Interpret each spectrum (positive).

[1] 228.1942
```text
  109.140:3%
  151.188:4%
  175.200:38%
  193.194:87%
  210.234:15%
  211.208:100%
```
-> Ion formula C13H26NO2+; adduct and structure open. A better scan would help confirm this. Some main peaks are unassigned, so the spectrum may be mixed. RT = 23.9 min

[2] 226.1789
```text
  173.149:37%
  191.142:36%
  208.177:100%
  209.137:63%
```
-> Ion formula C13H24NO2+; adduct and structure open. A better scan would help confirm this. Some main peaks are unassigned, so the spectrum may be mixed. RT = 24.0 min

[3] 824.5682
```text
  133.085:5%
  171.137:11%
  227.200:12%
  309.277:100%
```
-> Best ion formula, uncertain: C42H82NO14+. RT = 24.1 min.
Peak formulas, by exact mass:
133.085: C6H13O3+
171.137: C10H19O2+
227.200: C14H27O2+
309.277: C20H37O2+
Possible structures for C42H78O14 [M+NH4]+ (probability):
CCCCCCCCC=CCCCCCCCC(=O)OCCOCCOCCOCCOCCOCCOCCOCCOCCOC(=O)CCCCC(=O)O (in silico) 0.16
not listed 0.84

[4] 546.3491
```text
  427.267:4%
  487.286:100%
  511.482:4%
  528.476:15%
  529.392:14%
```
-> Best ion formula, uncertain: C26H54NNaO7P+. Some main peaks are unassigned, so the spectrum may be mixed. RT = 24.2 min

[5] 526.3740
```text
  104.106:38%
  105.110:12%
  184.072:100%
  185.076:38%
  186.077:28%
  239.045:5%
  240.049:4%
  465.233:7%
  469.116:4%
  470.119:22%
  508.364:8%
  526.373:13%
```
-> Best ion formula, uncertain: C26H55NO7P+. What was isolated is the M+2 isotope of that ion. RT = 24.2 min

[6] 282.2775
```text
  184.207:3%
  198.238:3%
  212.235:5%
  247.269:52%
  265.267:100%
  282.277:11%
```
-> Ion formula C18H36NO+; adduct and structure open. A better scan would help confirm this. Some main peaks are unassigned, so the spectrum may be mixed. RT = 24.4 min

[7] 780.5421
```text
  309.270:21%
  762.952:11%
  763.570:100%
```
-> Best ion formula, uncertain: C40H78NO13+. A better scan would help confirm this. Some main peaks are unassigned, so the spectrum may be mixed. RT = 24.4 min

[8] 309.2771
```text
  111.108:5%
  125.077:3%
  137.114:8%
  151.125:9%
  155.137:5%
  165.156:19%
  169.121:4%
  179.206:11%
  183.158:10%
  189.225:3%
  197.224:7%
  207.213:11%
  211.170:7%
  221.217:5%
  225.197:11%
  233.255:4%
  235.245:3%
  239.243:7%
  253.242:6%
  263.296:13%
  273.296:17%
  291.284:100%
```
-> Best ion formula, uncertain: C20H37O2+. Some main peaks are unassigned, so the spectrum may be mixed. RT = 24.4 min

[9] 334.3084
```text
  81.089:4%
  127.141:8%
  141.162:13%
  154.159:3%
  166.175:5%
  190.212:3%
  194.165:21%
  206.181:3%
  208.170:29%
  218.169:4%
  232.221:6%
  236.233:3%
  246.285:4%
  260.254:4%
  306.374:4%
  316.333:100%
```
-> Best ion formula, uncertain: C22H40NO+. Some main peaks are unassigned, so the spectrum may be mixed. RT = 24.6 min

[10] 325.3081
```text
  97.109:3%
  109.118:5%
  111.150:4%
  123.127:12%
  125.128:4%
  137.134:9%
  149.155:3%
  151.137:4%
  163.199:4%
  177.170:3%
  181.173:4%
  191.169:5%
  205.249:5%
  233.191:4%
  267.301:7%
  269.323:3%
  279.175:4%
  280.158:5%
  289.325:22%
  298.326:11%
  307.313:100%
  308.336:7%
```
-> Ion formula C21H41O2+; adduct and structure open. A better scan would help confirm this. Some main peaks are unassigned, so the spectrum may be mixed. RT = 24.6 min

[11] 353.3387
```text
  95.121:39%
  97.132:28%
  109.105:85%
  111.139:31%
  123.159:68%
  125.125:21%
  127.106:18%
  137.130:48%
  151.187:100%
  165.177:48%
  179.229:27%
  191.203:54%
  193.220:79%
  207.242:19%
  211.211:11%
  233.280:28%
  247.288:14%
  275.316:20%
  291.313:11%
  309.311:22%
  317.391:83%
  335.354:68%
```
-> Ion formula C23H45O2+; adduct and structure open. A better scan would help confirm this. Some main peaks are unassigned, so the spectrum may be mixed. RT = 24.6 min

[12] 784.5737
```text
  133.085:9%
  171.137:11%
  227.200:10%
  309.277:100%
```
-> Ion C40H82NO13+, likely [M+NH4]+ of C40H78O13; structure open. RT = 24.6 min.
Peak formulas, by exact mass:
133.085: C6H13O3+
171.137: C10H19O2+
227.200: C14H27O2+
309.277: C20H37O2+
Possible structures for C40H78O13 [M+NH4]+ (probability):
CCCCCCCCC=CCCCCCCCC(=O)OCCOCCOCCOCCOCCOCCOCCOCCOCCOCCOCCO (in silico) 0.18
not listed 0.82

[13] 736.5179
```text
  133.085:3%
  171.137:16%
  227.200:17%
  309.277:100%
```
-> Ion C38H74NO12+, likely [M+NH4]+ of C38H70O12; structure open. RT = 24.7 min.
Peak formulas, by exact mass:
171.137: C10H19O2+
227.200: C14H27O2+
309.277: C20H37O2+
Possible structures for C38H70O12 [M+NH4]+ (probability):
CCCCCCCCC=CCCCCCCCC(=O)OCCOCCOCCOCCOCCOCCOCCOC(=O)CCCCC(=O)O (in silico) 0.20
not listed 0.80

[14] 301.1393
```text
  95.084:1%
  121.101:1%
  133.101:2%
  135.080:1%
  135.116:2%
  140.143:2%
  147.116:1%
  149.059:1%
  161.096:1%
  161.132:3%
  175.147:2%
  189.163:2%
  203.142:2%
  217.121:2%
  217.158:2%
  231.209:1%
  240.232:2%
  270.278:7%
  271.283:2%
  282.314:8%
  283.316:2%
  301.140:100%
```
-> Best ion formula, uncertain: C16H22NaO4+. This spectrum alone may not be enough to confirm it. RT = 24.7 min

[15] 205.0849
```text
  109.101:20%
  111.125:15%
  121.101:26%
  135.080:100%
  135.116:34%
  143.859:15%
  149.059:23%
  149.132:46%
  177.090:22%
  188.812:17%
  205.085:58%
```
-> Ion formula C12H13O3+; adduct and structure open. A better scan would help confirm this. RT = 24.8 min.
Peak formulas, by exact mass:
121.101: C9H13+ (loss of C3O3)
135.080: C9H11O+ (loss of C3H2O2)
149.059: C9H9O2+ (loss of C3H4O)
177.090: C11H13O2+ (loss of CO)
205.085: precursor

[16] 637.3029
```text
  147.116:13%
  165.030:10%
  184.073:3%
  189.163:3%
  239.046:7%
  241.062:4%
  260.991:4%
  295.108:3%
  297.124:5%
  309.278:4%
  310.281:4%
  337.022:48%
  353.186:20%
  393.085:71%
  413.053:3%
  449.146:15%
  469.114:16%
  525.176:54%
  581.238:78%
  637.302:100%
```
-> Best ion formula, uncertain: C33H51O8P2+. A better scan would help confirm this. RT = 24.8 min.
Peak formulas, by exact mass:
147.116: C11H15+
165.030: C5H10O4P+
239.046: C11H12O4P+
241.062: C11H14O4P+
260.991: C5H11O8P2+
295.108: C15H20O4P+
297.124: C15H22O4P+
309.278: C20H37O2+
337.022: C11H15O8P2+
353.186: C19H30O4P+
393.085: C15H23O8P2+
413.053: C17H19O8P2+
449.146: C19H31O8P2+
469.114: C21H27O8P2+
525.176: C25H35O8P2+
581.238: C29H43O8P2+ (loss of C4H8)
637.302: precursor
Possible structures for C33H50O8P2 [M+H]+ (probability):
CC(C)(C)c1ccc(OP2(=O)OCC3(CO2)COP(=O)(Oc2ccc(C(C)(C)C)cc2C(C)(C)C)OC3)c(C(C)(C)C)c1 0.34
not listed 0.66

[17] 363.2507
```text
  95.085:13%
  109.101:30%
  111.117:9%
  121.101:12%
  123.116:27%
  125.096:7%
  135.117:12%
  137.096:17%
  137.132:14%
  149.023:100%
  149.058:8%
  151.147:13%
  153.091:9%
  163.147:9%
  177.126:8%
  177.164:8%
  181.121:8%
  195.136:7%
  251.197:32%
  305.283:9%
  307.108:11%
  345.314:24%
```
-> Ion C22H35O4+, likely [M+H]+ of C22H34O4; structure open. RT = 24.8 min.
Peak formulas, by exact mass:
95.085: C7H11+
109.101: C8H13+
111.117: C8H15+
121.101: C9H13+
123.116: C9H15+
125.096: C8H13O+
135.117: C10H15+
137.096: C9H13O+
137.132: C10H17+
149.023: C8H5O3+
149.058: C9H9O2+
151.147: C11H19+
163.147: C12H19+
177.126: C12H17O+
177.164: C13H21+
181.121: C11H17O2+

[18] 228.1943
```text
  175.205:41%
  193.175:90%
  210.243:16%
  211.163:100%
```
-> Ion formula C13H26NO2+; adduct and structure open. A better scan would help confirm this. Some main peaks are unassigned, so the spectrum may be mixed. RT = 25.0 min

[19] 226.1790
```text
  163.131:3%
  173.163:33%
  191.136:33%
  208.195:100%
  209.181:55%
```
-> Ion formula C13H24NO2+; adduct and structure open. A better scan would help confirm this. Some main peaks are unassigned, so the spectrum may be mixed. RT = 25.1 min

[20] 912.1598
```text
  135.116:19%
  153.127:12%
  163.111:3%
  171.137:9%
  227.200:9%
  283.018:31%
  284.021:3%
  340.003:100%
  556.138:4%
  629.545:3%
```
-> Tentatively 3-Hydroxy-3-methylglutaryl-CoA, CC(O)(CC(=O)O)CC(=O)SCCNC(=O)CCNC(=O)C(O)C(C)(C)COP(=O)(O)OP(=O)(O)OCC1OC(n2cnc3c(N)ncnc32)C(O)C1OP(=O)(O)O (C27H44N7O20P3S, [M+H]+). A better scan would help confirm this. RT = 25.1 min.
Peak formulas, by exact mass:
135.116: C10H15+
153.127: C10H17O+
171.137: C10H19O2+
227.200: C14H27O2+
Possible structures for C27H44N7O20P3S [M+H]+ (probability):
3-Hydroxy-3-methylglutaryl-CoA, CC(O)(CC(=O)O)CC(=O)SCCNC(=O)CCNC(=O)C(O)C(C)(C)COP(=O)(O)OP(=O)(O)OCC1OC(n2cnc3c(N)ncnc32)C(O)C1OP(=O)(O)O 0.57
3-Hydroxyadipyl-CoA, CC(C)(COP(=O)(O)OP(=O)(O)OCC1OC(n2cnc3c(N)ncnc32)C(O)C1OP(=O)(O)O)C(O)C(=O)NCCC(=O)NCCSC(=O)CC(O)CCC(=O)O 0.03
not listed 0.40

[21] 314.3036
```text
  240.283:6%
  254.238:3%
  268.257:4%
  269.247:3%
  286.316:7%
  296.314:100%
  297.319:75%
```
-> Ion formula C19H40NO2+; adduct and structure open. Some main peaks are unassigned, so the spectrum may be mixed. RT = 25.2 min

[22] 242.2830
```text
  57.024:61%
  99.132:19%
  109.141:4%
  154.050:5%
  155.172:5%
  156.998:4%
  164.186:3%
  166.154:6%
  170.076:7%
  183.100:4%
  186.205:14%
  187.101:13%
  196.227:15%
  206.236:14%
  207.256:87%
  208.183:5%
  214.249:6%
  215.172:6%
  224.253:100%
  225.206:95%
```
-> Best ion formula, uncertain: C16H36N+. Some main peaks are unassigned, so the spectrum may be mixed. RT = 25.3 min

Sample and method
Species: Homo sapiens
Instrument: LTQ Orbitrap Velos
Study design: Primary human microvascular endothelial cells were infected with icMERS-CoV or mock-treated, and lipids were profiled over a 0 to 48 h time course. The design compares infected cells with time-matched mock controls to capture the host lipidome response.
Sample: treatment: icMERS-CoV infection; extract: MPLEx chloroform phase (lipids); method: lipidomics, positive mode, HSS T3 column, LTQ Orbitrap Velos; material: primary human microvascular endothelial cells; time: 12 h
Project: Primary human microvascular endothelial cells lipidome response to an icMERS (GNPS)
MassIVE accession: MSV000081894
